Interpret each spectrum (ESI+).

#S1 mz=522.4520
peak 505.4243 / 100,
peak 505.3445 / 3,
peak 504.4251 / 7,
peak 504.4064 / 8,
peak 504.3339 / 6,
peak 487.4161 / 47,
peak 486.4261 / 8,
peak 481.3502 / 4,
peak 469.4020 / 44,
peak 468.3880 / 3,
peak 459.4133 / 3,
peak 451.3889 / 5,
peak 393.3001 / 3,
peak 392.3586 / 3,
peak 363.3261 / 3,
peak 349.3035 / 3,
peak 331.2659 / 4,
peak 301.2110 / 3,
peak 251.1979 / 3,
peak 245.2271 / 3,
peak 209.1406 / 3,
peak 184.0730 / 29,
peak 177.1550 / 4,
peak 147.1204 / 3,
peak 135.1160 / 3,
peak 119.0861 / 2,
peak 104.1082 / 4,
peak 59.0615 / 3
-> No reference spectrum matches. Tentative formulas, best first: C32H60NO4+ (score 0.89, explains 49%). The first would be C32H56O4 as [M+NH4]+. Assuming C32H60NO4+: assigned ions: 505.4243 C32H57O4+, 487.4161 C32H55O3+, 469.4020 C32H53O2+. Mass differences fit NH3 to 505.4243, H2O + NH3 to 487.4161. tR 3.0 min.

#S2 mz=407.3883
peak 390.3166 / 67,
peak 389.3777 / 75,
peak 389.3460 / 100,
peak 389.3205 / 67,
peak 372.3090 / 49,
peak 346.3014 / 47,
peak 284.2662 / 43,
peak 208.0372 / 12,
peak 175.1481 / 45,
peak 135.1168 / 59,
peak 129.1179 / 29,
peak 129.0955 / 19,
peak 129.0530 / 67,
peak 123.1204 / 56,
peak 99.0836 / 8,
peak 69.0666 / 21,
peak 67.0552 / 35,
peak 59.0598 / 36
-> Tentative composition C27H51O2+. Possibly formed in the source. tR 3.0 min.

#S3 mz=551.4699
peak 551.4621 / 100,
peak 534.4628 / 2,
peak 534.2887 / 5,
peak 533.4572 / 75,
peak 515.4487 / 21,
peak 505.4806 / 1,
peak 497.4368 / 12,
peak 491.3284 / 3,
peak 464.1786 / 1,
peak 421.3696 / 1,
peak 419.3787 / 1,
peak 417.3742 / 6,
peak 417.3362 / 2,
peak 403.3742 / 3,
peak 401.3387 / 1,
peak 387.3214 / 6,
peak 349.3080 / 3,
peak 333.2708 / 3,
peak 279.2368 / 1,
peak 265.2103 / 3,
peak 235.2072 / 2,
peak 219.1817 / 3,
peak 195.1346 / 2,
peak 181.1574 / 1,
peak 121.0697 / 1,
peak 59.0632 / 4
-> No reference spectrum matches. Tentative formulas, best first: C33H64N2O2P+ (score 0.12, explains 58%). Mass differences fit H2O to 533.4572, 2 H2O to 515.4487, 3 H2O to 497.4368. tR 3.0 min.

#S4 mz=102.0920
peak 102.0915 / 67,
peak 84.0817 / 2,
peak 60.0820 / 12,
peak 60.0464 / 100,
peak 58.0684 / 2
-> Tentative composition C5H12NO+. tR 3.1 min.

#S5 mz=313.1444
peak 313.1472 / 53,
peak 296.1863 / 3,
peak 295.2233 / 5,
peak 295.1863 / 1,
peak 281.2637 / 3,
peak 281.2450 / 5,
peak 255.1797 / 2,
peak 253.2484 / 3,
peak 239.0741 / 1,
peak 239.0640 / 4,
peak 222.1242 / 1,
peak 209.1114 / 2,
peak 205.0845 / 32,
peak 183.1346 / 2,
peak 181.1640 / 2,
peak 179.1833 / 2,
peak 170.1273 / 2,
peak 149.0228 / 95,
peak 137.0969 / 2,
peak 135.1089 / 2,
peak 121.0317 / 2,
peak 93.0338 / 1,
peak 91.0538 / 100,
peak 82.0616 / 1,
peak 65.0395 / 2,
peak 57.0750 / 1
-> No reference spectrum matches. Tentative formulas, best first: C19H21O4+ (score 0.84, explains 51%). The first would be C19H20O4 as [M+H]+. Assuming C19H21O4+: fragments: 205.0845 C12H13O3+, 149.0228 C8H5O3+, 91.0538 C7H7+. tR 3.1 min.

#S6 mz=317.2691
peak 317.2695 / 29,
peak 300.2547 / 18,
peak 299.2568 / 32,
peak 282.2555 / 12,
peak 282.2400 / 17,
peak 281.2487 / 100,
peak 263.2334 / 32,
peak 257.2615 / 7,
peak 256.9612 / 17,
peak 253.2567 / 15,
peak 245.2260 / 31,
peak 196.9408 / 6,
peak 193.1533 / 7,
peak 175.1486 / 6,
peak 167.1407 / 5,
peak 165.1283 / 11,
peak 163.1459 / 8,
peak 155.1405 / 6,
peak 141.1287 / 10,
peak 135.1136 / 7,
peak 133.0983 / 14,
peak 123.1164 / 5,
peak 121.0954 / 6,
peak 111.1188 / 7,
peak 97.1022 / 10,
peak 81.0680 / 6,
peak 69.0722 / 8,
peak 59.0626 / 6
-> The ion is C18H37O4+. This scan alone may not settle the call. Confidence 0.97. tR 3.1 min.
Possible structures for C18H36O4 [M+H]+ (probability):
- 9,10-Dihydroxystearic acid, CCCCCCCCC(O)C(O)CCCCCCCC(=O)O (25%)
- 10,18-dihydroxyoctadecanoic acid, O=C(O)CCCCCCCCC(O)CCCCCCCCO (5%)
- 9,18-dihydroxyoctadecanoic acid, O=C(O)CCCCCCCC(O)CCCCCCCCCO (3%)
- not listed (67%)
Annotated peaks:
- m/z 317.2695 C18H37O4+ (precursor)
- m/z 299.2568 C18H35O3+
- m/z 281.2487 C18H33O2+
- m/z 245.2260 C18H29+
- m/z 165.1283 C11H17O+
- m/z 123.1164 C9H15+

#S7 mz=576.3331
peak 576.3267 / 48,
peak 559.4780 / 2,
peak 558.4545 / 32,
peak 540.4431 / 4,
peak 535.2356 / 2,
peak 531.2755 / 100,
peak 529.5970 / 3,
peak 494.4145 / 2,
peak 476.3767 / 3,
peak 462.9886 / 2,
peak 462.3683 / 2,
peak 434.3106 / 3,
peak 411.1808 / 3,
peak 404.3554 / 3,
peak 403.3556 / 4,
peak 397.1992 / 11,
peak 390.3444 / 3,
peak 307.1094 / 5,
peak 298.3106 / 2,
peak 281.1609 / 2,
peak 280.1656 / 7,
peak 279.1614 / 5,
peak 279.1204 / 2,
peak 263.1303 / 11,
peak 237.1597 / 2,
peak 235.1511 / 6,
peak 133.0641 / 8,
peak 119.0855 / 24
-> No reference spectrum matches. No confident formula. Mass differences fit C2H7N to 531.2755. Small ions: 119.0855 C9H11+. tR 3.1 min.

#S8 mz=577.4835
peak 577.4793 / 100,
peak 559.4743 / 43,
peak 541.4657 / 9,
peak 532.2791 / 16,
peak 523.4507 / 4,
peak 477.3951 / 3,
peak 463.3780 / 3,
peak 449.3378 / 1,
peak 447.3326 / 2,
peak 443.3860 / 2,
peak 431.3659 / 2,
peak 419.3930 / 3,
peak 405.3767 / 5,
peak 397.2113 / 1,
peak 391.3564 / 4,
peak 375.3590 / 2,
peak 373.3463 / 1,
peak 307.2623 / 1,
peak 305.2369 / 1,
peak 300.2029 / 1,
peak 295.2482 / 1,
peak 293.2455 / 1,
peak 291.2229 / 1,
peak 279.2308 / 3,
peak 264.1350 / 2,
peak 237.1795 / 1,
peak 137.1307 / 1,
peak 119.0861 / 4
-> Tentative composition C36H65O5+. Confidence 0.56. tR 3.1 min.
Annotated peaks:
- m/z 577.4793 C36H65O5+ (precursor)
- m/z 559.4743 C36H63O4+
- m/z 523.4507 C36H59O2+
- m/z 477.3951 C30H53O4+
- m/z 463.3780 C29H51O4+
- m/z 391.3564 C26H47O2+
- m/z 279.2308 C18H31O2+
- m/z 119.0861 C9H11+

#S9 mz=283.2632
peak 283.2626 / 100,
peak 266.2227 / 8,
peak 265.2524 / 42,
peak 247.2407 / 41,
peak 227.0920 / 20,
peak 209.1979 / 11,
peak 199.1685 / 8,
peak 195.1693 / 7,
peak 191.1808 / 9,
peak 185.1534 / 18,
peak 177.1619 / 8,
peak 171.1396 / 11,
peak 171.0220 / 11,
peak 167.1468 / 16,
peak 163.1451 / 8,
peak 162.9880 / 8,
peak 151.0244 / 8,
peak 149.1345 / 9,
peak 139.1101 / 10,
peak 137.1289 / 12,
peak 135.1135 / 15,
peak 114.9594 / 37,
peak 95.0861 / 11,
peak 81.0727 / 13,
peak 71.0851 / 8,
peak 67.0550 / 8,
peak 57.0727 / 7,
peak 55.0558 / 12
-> The ion is C18H35O2+. tR 3.1 min.

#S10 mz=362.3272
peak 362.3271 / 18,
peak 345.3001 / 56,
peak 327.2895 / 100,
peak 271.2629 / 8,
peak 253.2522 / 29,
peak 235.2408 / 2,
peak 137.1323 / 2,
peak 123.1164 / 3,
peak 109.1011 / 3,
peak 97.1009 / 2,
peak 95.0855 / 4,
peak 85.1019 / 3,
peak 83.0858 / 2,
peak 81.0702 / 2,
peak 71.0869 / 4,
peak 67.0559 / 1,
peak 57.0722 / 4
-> Probably MG 17:0, C20H40O4, as [M+NH4]+. Confidence 0.83. tR 3.2 min.
Annotated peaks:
- m/z 362.3271 C20H44NO4+ (precursor)
- m/z 345.3001 C20H41O4+
- m/z 327.2895 C20H39O3+
- m/z 271.2629 C17H35O2+
- m/z 253.2522 C17H33O+
- m/z 95.0855 C7H11+

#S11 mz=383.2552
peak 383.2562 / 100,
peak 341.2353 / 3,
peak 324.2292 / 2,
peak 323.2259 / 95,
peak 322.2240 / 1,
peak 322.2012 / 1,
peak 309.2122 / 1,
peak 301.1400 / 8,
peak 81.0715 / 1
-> Tentative composition C20H40KO4+. This ion alone may not settle the call. tR 3.2 min.

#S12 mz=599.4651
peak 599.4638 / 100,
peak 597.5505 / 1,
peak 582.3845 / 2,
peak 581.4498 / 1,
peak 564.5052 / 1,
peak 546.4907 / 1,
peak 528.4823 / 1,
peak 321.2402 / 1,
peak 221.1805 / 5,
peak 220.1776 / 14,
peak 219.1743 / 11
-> Tentative composition C36H64NaO5+. This ion alone may not settle the call. tR 3.2 min.

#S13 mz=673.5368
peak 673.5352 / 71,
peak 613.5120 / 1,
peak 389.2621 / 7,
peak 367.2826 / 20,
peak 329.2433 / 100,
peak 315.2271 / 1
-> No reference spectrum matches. Tentative formulas, best first: C37H73N2O8+ (score 0.21, explains 100%). tR 3.2 min.

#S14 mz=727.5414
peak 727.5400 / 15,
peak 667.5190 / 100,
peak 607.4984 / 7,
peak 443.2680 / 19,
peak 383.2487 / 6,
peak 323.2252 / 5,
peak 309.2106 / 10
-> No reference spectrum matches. Tentative formulas, best first: C38H81O8P2+ (score 0.32, explains 100%); C40H76N2O7P+ (score 0.09, explains 100%). Mass differences fit C2H4O2 to 667.5190. tR 3.2 min.

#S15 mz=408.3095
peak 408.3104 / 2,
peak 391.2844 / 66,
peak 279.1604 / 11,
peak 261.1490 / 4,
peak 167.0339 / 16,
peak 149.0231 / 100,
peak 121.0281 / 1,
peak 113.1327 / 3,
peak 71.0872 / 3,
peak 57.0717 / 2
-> Likely formula C24H38O4 ([M+NH4]+, ion C24H42NO4+). Class: Benzene and substituted derivatives. Confidence 0.87. tR 3.4 min.
Possible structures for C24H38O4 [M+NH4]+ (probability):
- Bis(2-ethylhexyl) terephthalate, CCCCC(CC)COC(=O)c1ccc(C(=O)OCC(CC)CCCC)cc1 (30%)
- bis(2-ethylhexyl) benzene-1,3-dicarboxylate, CCCCC(CC)COC(=O)c1cccc(C(=O)OCC(CC)CCCC)c1 (9%)
- dioctyl benzene-1,4-dicarboxylate, CCCCCCCCOC(=O)c1ccc(C(=O)OCCCCCCCC)cc1 (6%)
- bis(6-methylheptyl) benzene-1,3-dicarboxylate, CC(C)CCCCCOC(=O)c1cccc(C(=O)OCCCCCC(C)C)c1 (4%)
- dioctyl benzene-1,3-dicarboxylate, CCCCCCCCOC(=O)c1cccc(C(=O)OCCCCCCCC)c1 (4%)
- not listed (47%)
Annotated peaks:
- m/z 408.3104 C24H42NO4+ (precursor)
- m/z 391.2844 C24H39O4+
- m/z 279.1604 C16H23O4+
- m/z 167.0339 C8H7O4+
- m/z 149.0231 C8H5O3+

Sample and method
Source: Homo sapiens
Treatment: subcutaneous leptin
Method: positive mode QTOF
Time: 1 month
Clinical group: fatty liver disease (NAFLD)
Material: serum
Project: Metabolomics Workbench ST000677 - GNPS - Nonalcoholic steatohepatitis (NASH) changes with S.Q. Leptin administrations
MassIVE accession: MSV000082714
